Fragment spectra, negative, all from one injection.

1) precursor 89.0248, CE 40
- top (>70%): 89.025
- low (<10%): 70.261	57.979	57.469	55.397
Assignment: Composition C3H5O3-; not identified further. This scan alone may not settle the call. Eluted at 2.4 min.

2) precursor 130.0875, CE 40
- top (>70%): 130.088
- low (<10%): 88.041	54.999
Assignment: Neutral losses: C3H6 to 88.041. Composition C6H12NO2-; not identified further. This scan alone may not settle the call. Confidence 0.96. Eluted at 2.4 min.

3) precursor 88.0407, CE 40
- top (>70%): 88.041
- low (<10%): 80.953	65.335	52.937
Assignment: Tentative composition C3H6NO2-. May be an in-source fragment. Eluted at 2.4 min.

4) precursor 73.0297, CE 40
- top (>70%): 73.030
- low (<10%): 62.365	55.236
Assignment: Composition C3H5O2-; not identified further. May be an in-source fragment. Eluted at 2.5 min.

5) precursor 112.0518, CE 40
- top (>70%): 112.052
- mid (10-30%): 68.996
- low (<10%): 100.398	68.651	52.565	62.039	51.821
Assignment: Tentative composition C4H6N3O-. This scan alone may not settle the call. Eluted at 2.5 min.

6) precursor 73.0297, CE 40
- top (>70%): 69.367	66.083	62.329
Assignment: Composition C3H5O2-; not identified further. May be an in-source fragment. Some main peaks are unassigned, so the spectrum may be mixed. Eluted at 2.5 min.

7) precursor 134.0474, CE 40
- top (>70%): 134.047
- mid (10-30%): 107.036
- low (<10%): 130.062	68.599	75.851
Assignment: Neutral losses: HCN to 107.036. Composition C5H4N5-; not identified further. This scan alone may not settle the call. Confidence 0.98. Eluted at 2.5 min.

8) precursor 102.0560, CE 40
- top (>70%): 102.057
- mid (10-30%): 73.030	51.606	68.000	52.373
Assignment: Composition C4H8NO2-; not identified further. This scan alone may not settle the call. The spectrum may be mixed. Eluted at 2.5 min.

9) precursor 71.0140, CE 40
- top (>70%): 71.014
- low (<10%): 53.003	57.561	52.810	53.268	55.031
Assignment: Neutral losses: H2O to 53.003. Composition C3H3O2-; not identified further. This scan alone may not settle the call. Eluted at 2.5 min.

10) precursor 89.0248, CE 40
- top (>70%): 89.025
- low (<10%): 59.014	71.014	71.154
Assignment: Neutral losses: H2O to 71.014, CH2O to 59.014. Main product ions: 71.014 C3H3O2-, 59.014 C2H3O2-. [M-H]- of C3H6O3; a weak lead is Glyceraldehyde, O=CC(O)CO or something close to it. Confidence 0.53. Eluted at 2.6 min.
Chance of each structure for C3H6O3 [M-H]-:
Lactic acid, CC(O)C(=O)O (30%)
Glyceraldehyde, O=CC(O)CO (23%)
something else (47%)

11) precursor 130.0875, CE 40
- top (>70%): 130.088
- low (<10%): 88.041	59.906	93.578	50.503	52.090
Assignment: Neutral losses: C3H6 to 88.041. Composition C6H12NO2-; not identified further. This scan alone may not settle the call. Eluted at 2.6 min.

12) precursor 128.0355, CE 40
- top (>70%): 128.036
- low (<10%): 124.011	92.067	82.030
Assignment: Neutral losses: CH2O2 to 82.030. Composition C5H6NO3-; not identified further. Eluted at 2.7 min.

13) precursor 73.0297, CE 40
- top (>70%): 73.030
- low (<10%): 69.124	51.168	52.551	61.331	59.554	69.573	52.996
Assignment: Composition C3H5O2-; not identified further. May be an in-source fragment. Eluted at 2.7 min.

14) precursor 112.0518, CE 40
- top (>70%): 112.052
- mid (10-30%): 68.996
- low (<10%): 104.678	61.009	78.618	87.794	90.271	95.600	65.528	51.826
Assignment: Tentative composition C4H6N3O-. This scan alone may not settle the call. Eluted at 2.7 min.

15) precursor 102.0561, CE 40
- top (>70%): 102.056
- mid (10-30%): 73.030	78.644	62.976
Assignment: Composition C4H8NO2-; not identified further. This scan alone may not settle the call. The spectrum may be mixed. Eluted at 2.7 min.

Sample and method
Sample origin: Mus musculus
Acquired on: Thermo Q Exactive Plus Orbitrap
Preparation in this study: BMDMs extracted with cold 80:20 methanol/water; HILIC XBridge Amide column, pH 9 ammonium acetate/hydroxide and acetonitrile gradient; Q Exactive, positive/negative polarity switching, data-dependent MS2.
This injection: dose: 20 ng/mL; material: bone marrow-derived macrophages; treatment: IL-4; genotype: wild type; time: 16 hours
Project: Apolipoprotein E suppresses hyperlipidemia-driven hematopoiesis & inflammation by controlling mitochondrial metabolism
